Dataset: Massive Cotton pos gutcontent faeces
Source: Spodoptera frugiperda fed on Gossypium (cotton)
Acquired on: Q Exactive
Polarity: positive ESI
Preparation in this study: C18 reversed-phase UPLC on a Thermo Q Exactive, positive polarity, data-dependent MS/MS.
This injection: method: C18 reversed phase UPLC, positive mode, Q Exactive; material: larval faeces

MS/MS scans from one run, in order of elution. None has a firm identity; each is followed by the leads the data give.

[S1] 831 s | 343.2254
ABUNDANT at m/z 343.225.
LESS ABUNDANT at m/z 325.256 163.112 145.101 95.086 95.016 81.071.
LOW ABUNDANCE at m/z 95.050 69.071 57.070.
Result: By mass alone: 145.101 C11H13+, 95.086 C7H11+, 95.050 C6H7O+, 81.071 C6H9+, 69.071 C5H9+, 57.070 C4H9+.

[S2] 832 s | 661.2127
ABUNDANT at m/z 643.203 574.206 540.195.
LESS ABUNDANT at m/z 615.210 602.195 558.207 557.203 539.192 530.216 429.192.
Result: Losses from the precursor: H2O to 643.203, CH2O2 to 615.210.

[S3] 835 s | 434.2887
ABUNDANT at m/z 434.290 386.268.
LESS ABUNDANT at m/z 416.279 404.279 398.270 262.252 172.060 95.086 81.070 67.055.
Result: Losses from the precursor: H2O to 416.279, CH2O to 404.279. By mass alone: 95.086 C7H11+, 81.070 C6H9+, 67.055 C5H7+.

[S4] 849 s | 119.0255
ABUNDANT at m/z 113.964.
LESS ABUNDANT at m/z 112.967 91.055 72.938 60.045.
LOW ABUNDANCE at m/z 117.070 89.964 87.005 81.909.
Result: Likely inorganic or metal-containing ion.

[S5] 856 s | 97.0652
ABUNDANT at m/z 97.065 [C6H9O+ (precursor)].
LESS ABUNDANT at m/z 79.055 [C6H7+ loss of H2O] 69.070 [C5H9+ loss of CO] 62.056 56.050 55.055 [C4H7+ loss of C2H2O].
LOW ABUNDANCE at m/z 58.076.
Result: Ion formula probably C6H9O+.
Structure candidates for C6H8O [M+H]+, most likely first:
2-cyclohexen-1-one, O=C1C=CCCC1, p=0.15
1-(cyclobuten-1-yl)ethanone, CC(=O)C1=CCC1, p=0.08
3-methyl-2-cyclopenten-1-one, CC1=CC(=O)CC1, p=0.06
5-methyl-3-methylidenefuran, C=C1C=C(C)OC1, p=0.06
not listed, p=0.65

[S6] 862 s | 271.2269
ABUNDANT at m/z 215.180 201.164 [C15H21+ loss of CH10O3] 175.148 [C13H19+ loss of C3H12O3] 163.148 161.133 149.133 [C11H17+ loss of C5H14O3] 121.101 [C9H13+ loss of C7H18O3] 109.102 [C8H13+ loss of C8H18O3] 95.086 [C7H11+ loss of C9H20O3] 81.071 [C6H9+ loss of C10H22O3].
Result: Composition C16H31O3+; not identified further.

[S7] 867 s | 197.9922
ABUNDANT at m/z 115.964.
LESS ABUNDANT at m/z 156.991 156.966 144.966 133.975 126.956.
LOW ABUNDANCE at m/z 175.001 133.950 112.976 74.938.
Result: Likely inorganic or metal-containing ion.

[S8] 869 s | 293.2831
ABUNDANT at m/z 293.284 [C20H37O+ (precursor)] 275.164 247.169 229.159 95.086 [C7H11+ loss of C13H26O] 81.070 [C6H9+].
LESS ABUNDANT at m/z 201.164 149.096 109.102 [C8H13+ loss of C12H24O] 57.071 [C4H9+].
Result: C20H37O+; most likely C20H36O as [M+H]+. No structure assigned.

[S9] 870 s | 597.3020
ABUNDANT at m/z 553.282 337.273 [C21H37O3+].
LESS ABUNDANT at m/z 263.236 155.010 [C3H8O5P+] 109.102 [C8H13+] 98.985 [H4O4P+] 95.086 [C7H11+] 81.070 [C6H9+] 67.055 [C5H7+].
LOW ABUNDANCE at m/z 317.062.
Result: Tentatively the lipid LPI 18:2 (C27H49O12P, [M+H]+).

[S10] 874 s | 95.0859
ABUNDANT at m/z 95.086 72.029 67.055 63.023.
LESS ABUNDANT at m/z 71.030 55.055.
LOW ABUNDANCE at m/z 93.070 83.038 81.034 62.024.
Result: Losses from the precursor: C2H4 to 67.055. By mass alone: 93.070 C7H9+, 67.055 C5H7+, 55.055 C4H7+.

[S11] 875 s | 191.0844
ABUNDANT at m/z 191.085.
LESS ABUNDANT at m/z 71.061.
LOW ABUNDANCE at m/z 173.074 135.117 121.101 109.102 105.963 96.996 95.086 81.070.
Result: Losses from the precursor: H2O to 173.074. By mass alone: 109.102 C8H13+, 95.086 C7H11+, 81.070 C6H9+, 71.061 C3H7N2+.

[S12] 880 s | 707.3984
ABUNDANT at m/z 707.397 [C36H60NaO12+ (precursor)] 347.095 [C12H20NaO10+].
LESS ABUNDANT at m/z 349.110 [C12H22NaO10+].
LOW ABUNDANCE at m/z 619.348 383.292 [C24H40NaO2+] 383.000 309.261 184.074 [C9H12O4+•] 134.036 60.925.
Result: Ion formula probably C36H60NaO12+.

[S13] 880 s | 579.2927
ABUNDANT at m/z 337.273 155.010 [C3H8O5P+].
LESS ABUNDANT at m/z 317.064 [C9H18O10P+] 263.237 [C18H31O+] 245.226 109.101 [C8H13+] 98.985 [H4O4P+] 95.086 [C7H11+] 81.070 [C6H9+] 67.055 [C5H7+].
Result: Ion formula probably C27H48O11P+. Likely class: Glycerophospholipids.

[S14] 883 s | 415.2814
ABUNDANT at m/z 415.281 [C24H40NaO4+ (precursor)].
LESS ABUNDANT at m/z 327.230 [C20H32NaO2+ loss of C4H8O2] 261.222 [C18H29O+ loss of C6H11NaO3] 155.010.
LOW ABUNDANCE at m/z 217.928 149.132 [C11H17+] 145.101 [C11H13+] 121.101 [C9H13+] 95.086 [C7H11+] 81.071 [C6H9+].
Result: Ion formula probably C24H40NaO4+.

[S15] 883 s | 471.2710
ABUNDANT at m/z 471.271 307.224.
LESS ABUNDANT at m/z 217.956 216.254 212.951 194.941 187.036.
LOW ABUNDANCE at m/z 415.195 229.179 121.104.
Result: Ion formula probably C26H40NaO6+.

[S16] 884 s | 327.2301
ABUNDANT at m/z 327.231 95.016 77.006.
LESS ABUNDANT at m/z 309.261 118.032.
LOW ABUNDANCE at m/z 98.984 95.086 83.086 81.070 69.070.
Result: By mass alone: 83.086 C6H11+, 81.070 C6H9+.

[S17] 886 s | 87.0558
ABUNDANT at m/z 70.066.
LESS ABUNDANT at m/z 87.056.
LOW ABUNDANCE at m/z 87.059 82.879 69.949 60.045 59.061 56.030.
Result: By mass alone: 59.061 C2H7N2+.

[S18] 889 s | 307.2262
ABUNDANT at m/z 307.227 [C19H31O3+ (precursor)] 151.112 [C10H15O+ loss of C9H16O2].
LOW ABUNDANCE at m/z 275.201 [C18H27O2+ loss of CH4O] 265.179 139.112 [C9H15O+ loss of C10H16O2] 137.096 [C9H13O+ loss of C10H18O2] 109.101 [C8H13+ loss of C11H18O3] 95.086 [C7H11+] 81.070 [C6H9+] 71.050 [C4H7O+].
Result: Ion formula probably C19H31O3+. This scan alone may not settle the call.
Structure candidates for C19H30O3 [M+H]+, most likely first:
CCC=CCC1C(=O)C=CC1CCCCCCCC(=O)OC, p=0.06
not listed, p=0.94

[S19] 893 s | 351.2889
ABUNDANT at m/z 351.289 [C22H39O3+ (precursor)] 253.216 235.205 [C16H27O+ loss of C6H12O2] 135.117 [C10H15+] 121.101 [C9H13+] 99.081 [C6H11O+] 95.086 [C7H11+] 81.070 [C6H9+] 71.086 [C5H11+].
LESS ABUNDANT at m/z 217.195 [C16H25+ loss of C6H14O3].
Result: Ion formula probably C22H39O3+.

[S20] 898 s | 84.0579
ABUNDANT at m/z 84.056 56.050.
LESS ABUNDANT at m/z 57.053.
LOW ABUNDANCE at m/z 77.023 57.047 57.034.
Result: C3H6N3+; most likely C3H5N3 as [M+H]+. No structure assigned.

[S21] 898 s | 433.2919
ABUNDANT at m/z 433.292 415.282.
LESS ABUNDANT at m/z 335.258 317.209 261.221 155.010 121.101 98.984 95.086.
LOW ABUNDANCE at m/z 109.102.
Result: Formula candidates: C24H42NaO5+ (score 0.66, explains 93%). If right, neutral C24H42O5, [M+Na]+. If C24H42NaO5+: assigned ions: 415.282 C24H40NaO4+, 317.209 C18H30NaO3+, 261.221 C18H29O+, 121.101 C9H13+, 109.102 C8H13+, 95.086 C7H11+.

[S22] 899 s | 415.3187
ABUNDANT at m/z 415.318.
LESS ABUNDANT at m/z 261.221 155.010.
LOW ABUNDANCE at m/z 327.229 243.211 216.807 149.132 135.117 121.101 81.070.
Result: By mass alone: 149.132 C11H17+, 135.117 C10H15+, 121.101 C9H13+, 81.070 C6H9+.

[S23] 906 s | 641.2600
ABUNDANT at m/z 641.262 [C35H37N4O8+ (precursor)] 554.254.
LESS ABUNDANT at m/z 623.250 [C35H35N4O7+ loss of H2O] 581.241 [C33H33N4O6+ loss of C2H4O2] 537.250 536.241 [C29H34N3O7+ loss of C6H3NO] 519.238 [C31H35O7+ loss of C4H2N4O] 501.228 491.207.
LOW ABUNDANCE at m/z 218.134.
Result: C35H37N4O8+; most likely C35H36N4O8 as [M+H]+. No structure assigned. Likely class: Tetrapyrroles and derivatives.

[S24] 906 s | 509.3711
ABUNDANT at m/z 509.372 [C25H54N2O6P+ (precursor)] 103.087 [C4H11N2O+] 85.077 [C4H9N2+].
LESS ABUNDANT at m/z 125.000 [C2H6O4P+].
LOW ABUNDANCE at m/z 491.361 [C25H52N2O5P+ loss of H2O] 215.987 183.053 [C4H12N2O4P+] 85.102 [C6H13+] 75.045 [C3H7O2+] 57.071 [C4H9+].
Result: Ion formula probably C25H54N2O6P+. Likely class: Glycerophospholipids.

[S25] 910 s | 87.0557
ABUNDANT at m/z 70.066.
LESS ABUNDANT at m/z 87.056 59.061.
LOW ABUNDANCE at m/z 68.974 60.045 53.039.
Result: By mass alone: 59.061 C2H7N2+.

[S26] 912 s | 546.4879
ABUNDANT at m/z 546.488 [C35H64NO3+ (precursor)] 298.274 292.263 280.264 [C18H34NO+] 60.045 [C2H6NO+].
LESS ABUNDANT at m/z 366.879 218.791 109.102 [C8H13+] 95.086 [C7H11+] 81.071 [C6H9+].
Result: Tentatively the lipid Cer 35:4;O2 (C35H63NO3, [M+H]+).

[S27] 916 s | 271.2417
ABUNDANT at m/z 271.242 [C20H31+ (precursor)].
LESS ABUNDANT at m/z 215.179 201.164 [C15H21+ loss of C5H10] 175.148 [C13H19+ loss of C7H12] 161.133 [C12H17+ loss of C8H14] 159.117 [C12H15+ loss of C8H16] 147.117 [C11H15+ loss of C9H16] 109.101 [C8H13+ loss of C12H18] 95.086 [C7H11+ loss of C13H20] 81.070 [C6H9+ loss of C14H22].
Result: Composition C20H31+; not identified further.

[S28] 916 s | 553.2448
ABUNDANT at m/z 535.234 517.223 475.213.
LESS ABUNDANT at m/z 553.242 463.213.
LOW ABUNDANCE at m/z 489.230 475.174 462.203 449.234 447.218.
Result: Formula candidates: C32H33N4O5+ (score 0.29, explains 75%).

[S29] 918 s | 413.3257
ABUNDANT at m/z 323.796 279.232 [C18H31O2+ loss of C6H14O3] 261.221 121.101 [C9H13+] 109.101 [C8H13+] 99.081 [C6H11O+] 95.086 [C7H11+] 81.070 [C6H9+] 71.086 [C5H11+] 67.055 [C5H7+].
Result: Ion formula probably C24H45O5+.

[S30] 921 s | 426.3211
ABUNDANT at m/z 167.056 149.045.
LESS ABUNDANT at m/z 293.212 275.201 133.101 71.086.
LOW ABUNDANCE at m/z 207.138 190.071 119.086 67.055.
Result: Likely siloxane background ion.

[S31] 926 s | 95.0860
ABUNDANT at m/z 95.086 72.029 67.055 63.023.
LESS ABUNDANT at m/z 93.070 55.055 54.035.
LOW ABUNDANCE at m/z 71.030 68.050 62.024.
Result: Ion formula probably C7H11+.

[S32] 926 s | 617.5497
ABUNDANT at m/z 617.550 [C40H73O4+ (precursor)] 123.117 [C9H15+] 109.102 [C8H13+] 95.086 [C7H11+] 81.071 [C6H9+].
LESS ABUNDANT at m/z 599.541 [C40H71O3+ loss of H2O] 391.357 [C26H47O2+] 137.133 [C10H17+] 97.102 [C7H13+] 83.086 [C6H11+].
Result: Ion formula probably C40H73O4+.

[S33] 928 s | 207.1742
ABUNDANT at m/z 207.174 [C14H23O+ (precursor)] 189.164 [C14H21+ loss of H2O] 115.964.
LESS ABUNDANT at m/z 165.990 149.133 [C11H17+ loss of C3H6O] 147.117 [C11H15+ loss of C3H8O] 133.101 [C10H13+ loss of C4H10O] 109.102 [C8H13+ loss of C6H10O] 95.086 [C7H11+ loss of C7H12O] 81.070 [C6H9+ loss of C8H14O].
Result: C14H23O+; most likely C14H22O as [M+H]+. No structure assigned.

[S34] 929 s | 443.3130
ABUNDANT at m/z 443.313 [C26H44NaO4+ (precursor)] 327.229 [C20H32NaO2+ loss of C6H12O2].
LESS ABUNDANT at m/z 289.177.
LOW ABUNDANCE at m/z 360.938 328.146 217.907 101.996 71.086 [C5H11+] 59.896.
Result: Ion formula probably C26H44NaO4+.
